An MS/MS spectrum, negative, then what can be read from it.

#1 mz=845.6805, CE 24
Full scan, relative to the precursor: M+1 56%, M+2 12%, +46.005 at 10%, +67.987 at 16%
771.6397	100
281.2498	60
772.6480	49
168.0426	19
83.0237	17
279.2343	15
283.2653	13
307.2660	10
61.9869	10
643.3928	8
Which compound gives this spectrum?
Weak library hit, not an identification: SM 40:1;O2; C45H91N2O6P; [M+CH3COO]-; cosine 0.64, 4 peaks. It comes off at 726 s.

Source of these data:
Organism or sample type: Homo sapiens
MS platform: Thermo Q Exactive Orbitrap
Sample: strain: K562; genotype: IFITM3 overexpression; material: cultured cells; group: K562 Oe-IFITM3; chromatography: Reversed phase; ACQUITY UPLC HSS T3 (150 x 2.1mm,1.8um)
Dataset: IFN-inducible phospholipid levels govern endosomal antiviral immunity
